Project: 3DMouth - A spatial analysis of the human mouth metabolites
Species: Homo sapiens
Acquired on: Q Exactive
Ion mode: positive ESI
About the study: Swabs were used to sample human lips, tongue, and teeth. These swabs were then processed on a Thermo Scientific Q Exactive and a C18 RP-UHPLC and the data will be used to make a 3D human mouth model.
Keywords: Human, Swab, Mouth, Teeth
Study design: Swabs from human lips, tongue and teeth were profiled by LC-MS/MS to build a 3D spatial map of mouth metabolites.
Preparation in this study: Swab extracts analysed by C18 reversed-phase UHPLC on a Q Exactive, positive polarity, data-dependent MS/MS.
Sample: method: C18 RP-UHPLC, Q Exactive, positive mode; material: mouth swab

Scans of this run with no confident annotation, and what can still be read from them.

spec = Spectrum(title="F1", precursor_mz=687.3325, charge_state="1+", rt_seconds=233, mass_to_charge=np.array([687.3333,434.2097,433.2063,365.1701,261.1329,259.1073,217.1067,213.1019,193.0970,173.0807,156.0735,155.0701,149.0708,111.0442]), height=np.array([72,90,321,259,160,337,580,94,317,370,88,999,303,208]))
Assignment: Ion formula probably C32H51N2O14+. (p = 0.85)

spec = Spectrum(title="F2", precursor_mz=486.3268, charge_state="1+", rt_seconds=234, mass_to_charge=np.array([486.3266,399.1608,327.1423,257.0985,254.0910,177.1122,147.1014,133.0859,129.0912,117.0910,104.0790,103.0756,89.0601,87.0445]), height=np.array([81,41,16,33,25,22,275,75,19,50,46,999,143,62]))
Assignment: Tentatively C=CCOCCOCCOCCOCCOCCOCCOCCOCCOCCOC (C22H44O10, [M+NH4]+). Likely class: Organooxygen compounds. (p = 0.59).
Chance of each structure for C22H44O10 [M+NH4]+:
C=CCOCCOCCOCCOCCOCCOCCOCCOCCOCCOC (0.59)
other (0.41)

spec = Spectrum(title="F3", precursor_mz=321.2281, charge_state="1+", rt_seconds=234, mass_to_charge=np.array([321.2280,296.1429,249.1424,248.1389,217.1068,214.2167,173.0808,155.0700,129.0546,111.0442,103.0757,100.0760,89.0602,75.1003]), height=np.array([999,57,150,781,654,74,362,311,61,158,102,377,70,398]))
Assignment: Tentatively CCN(CC)C(=O)Nc1ccc(C)c(NC(=O)N(CC)CC)c1 or a related isomer (C17H28N4O2, [M+H]+). (p = 0.50).
Chance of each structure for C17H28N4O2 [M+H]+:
CCN(CC)C(=O)Nc1ccc(C)c(NC(=O)N(CC)CC)c1 (0.31)
CCN(CC)C(=O)Nc1cccc(NC(=O)N(CC)CC)c1C (0.04)
other (0.65)

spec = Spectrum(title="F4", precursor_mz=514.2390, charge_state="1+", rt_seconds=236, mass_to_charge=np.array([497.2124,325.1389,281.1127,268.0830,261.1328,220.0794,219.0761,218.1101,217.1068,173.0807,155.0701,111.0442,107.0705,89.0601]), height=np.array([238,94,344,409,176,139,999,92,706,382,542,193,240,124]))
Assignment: Losses from the precursor: NH3 to 497.2124. Ion formula probably C23H36N3O10+. (p = 0.53)

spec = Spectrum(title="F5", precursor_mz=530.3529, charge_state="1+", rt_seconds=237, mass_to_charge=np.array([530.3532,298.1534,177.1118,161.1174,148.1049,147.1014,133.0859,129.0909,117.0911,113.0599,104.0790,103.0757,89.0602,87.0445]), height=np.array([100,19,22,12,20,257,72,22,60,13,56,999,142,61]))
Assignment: Tentatively C=CCOCCOCCOCCOCCOCCOCCOCCOCCOCCOCCOC (C24H48O11, [M+NH4]+). Likely class: Organooxygen compounds. (p = 0.55).
Chance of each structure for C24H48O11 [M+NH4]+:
C=CCOCCOCCOCCOCCOCCOCCOCCOCCOCCOCCOC (0.55)
C=COCCCOCCOCCOCCOCCOCCOCCOCCOCCOCCOC (0.03)
other (0.42)

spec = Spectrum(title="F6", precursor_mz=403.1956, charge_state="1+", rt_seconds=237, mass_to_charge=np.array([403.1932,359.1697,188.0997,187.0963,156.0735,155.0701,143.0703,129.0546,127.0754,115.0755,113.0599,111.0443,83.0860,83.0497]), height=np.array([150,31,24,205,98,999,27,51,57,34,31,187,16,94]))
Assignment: By mass alone: 83.0497 C5H7O+. Candidate ion formulas, none certain: C19H31O9+ (87% of fragment height). The first would be C19H30O9 as [M+H]+.

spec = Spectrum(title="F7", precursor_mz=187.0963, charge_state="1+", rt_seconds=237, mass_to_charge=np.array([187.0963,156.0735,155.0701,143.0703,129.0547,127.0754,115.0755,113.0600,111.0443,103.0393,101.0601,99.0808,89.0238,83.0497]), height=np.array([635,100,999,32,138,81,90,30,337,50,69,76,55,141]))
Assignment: Ion C9H15O4+, likely [M+H]+ of C9H14O4; structure open. (p = 0.75)

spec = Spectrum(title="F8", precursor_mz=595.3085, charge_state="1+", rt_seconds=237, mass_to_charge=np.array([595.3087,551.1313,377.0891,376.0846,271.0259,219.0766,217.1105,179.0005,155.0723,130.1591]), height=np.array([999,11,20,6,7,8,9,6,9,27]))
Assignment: The ion is C26H52KO12+. This ion alone may not settle the call.
